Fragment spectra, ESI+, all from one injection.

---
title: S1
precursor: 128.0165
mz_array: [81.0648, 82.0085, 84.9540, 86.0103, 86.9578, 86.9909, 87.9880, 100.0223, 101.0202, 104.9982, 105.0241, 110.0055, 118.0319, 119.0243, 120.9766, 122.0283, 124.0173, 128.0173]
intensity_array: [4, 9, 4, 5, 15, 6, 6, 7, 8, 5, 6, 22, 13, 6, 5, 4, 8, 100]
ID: C5H6NOS+; most likely C5H5NOS as [M+H]+. No structure assigned. RT 12 s.

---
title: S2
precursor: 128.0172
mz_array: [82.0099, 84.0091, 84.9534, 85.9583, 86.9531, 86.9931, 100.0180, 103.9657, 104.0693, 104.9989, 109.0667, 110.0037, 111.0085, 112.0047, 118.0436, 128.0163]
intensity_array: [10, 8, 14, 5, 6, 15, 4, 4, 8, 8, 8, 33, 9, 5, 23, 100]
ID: Composition C5H6NOS+; not identified further. This scan alone may not settle the call. RT 13 s.

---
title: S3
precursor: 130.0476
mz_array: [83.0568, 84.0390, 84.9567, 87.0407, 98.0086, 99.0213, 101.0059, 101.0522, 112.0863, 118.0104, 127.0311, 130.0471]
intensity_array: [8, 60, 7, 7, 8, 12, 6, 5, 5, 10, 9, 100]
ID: Composition C3H9NNaO3+; not identified further. This scan alone may not settle the call. RT 18 s.

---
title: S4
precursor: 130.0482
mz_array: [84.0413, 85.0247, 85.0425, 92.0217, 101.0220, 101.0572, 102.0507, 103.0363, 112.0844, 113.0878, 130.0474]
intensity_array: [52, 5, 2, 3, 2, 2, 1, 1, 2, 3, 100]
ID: Composition C3H9NNaO3+; not identified further. This scan alone may not settle the call. Confidence 0.94. RT 20 s.
Annotated peaks: m/z 130.0474 C3H9NNaO3+ precursor; m/z 85.0247 C2H6NaO2+; m/z 84.0413 C2H7NNaO+

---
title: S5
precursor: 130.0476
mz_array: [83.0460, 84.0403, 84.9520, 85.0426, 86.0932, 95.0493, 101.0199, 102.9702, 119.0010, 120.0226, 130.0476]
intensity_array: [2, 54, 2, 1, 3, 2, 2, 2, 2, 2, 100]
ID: Composition C3H9NNaO3+; not identified further. This scan alone may not settle the call. Confidence 0.94. RT 22 s.
Annotated peaks: m/z 130.0476 C3H9NNaO3+ precursor; m/z 84.0403 C2H7NNaO+

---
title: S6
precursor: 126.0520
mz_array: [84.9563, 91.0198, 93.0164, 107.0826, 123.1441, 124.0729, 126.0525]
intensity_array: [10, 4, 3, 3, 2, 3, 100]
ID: Ion formula probably C4H9NNaO2+. This ion alone may not settle the call. RT 22 s.

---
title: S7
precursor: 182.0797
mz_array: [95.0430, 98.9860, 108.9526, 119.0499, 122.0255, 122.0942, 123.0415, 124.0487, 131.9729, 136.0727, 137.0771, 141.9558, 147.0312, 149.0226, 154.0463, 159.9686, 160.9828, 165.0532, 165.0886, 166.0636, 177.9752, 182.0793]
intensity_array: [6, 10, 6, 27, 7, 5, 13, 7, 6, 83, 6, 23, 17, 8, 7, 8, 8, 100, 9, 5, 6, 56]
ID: Composition C9H12NO3+; not identified further. This scan alone may not settle the call. RT 23 s.

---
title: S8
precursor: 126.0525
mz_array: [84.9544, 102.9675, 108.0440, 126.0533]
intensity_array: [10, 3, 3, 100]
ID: Ion formula probably C4H9NNaO2+. This ion alone may not settle the call. RT 25 s.

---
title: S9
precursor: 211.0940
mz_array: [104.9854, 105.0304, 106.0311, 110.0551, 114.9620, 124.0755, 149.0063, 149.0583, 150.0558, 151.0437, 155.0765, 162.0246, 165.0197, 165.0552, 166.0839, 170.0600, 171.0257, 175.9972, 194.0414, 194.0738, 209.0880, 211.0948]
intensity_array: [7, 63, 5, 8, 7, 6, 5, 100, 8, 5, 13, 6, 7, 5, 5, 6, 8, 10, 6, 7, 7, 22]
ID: Likely 2-(2-Hydroxyethoxy)ethyl benzoate, O=C(OCCOCCO)c1ccccc1 (C11H14O4, [M+H]+). Class: Benzene and substituted derivatives. This scan alone may not settle the call. Confidence 0.76. RT 29 s.
Annotated peaks: m/z 211.0948 C11H15O4+ precursor; m/z 165.0552 C9H9O3+; m/z 149.0583 C9H9O2+ (piece *CCOC(=O)c1ccccc1)
Structure candidates for C11H14O4 [M+H]+, most likely first: 2-(2-Hydroxyethoxy)ethyl benzoate, O=C(OCCOCCO)c1ccccc1 76%; none of these 24%

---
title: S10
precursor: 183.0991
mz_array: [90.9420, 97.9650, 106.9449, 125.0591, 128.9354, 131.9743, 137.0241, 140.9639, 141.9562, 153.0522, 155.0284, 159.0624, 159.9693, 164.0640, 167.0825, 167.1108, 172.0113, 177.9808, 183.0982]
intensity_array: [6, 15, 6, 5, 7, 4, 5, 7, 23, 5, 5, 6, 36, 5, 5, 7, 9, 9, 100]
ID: Reads as inorganic or metal-containing ion. This scan alone may not settle the call. Confidence 0.77. RT 83 s.

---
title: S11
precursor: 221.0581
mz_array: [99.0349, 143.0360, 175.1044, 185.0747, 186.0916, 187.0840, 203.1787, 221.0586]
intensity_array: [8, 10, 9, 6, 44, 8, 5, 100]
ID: Composition C10H10ClN4+; not identified further. This scan alone may not settle the call. RT 87 s.

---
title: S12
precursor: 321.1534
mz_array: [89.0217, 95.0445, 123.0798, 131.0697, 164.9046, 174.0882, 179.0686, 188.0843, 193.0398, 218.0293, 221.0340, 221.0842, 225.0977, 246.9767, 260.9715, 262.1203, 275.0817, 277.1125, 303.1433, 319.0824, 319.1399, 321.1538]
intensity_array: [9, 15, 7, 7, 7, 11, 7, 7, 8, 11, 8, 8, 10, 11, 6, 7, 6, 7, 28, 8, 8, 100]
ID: Precursor loses H2O to 303.1433. Low-mass fragments fit 89.0217 C3H5O3+. Candidate ion formulas, none certain: C15H21N4O4+ (68% of fragment height). RT 122 s.

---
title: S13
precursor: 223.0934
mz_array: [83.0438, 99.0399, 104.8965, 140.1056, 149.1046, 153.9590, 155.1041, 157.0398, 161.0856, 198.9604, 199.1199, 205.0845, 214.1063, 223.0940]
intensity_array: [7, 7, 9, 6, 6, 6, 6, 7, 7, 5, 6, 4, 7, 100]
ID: Ion formula probably C10H16NaO4+. This scan alone may not settle the call. RT 123 s.

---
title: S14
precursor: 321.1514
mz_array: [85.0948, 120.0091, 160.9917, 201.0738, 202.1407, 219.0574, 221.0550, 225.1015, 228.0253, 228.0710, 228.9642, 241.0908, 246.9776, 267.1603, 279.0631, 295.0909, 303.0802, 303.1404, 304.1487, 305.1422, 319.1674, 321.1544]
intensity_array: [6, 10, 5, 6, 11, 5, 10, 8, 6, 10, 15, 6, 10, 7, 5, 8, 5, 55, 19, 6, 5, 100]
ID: Precursor loses H2O to 303.1404. RT 123 s.

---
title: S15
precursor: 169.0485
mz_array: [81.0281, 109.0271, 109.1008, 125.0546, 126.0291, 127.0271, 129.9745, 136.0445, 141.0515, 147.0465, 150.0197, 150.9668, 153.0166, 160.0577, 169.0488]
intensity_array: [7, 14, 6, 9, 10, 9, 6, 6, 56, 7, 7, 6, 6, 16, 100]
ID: Ion formula probably C8H9O4+. RT 123 s.

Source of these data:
Sample origin: Homo sapiens
Instrument: maXis
Study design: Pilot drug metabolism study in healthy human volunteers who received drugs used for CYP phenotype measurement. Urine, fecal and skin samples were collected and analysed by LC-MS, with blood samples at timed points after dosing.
Clinical group: healthy
Material: skin
Title: DrugMetabolism
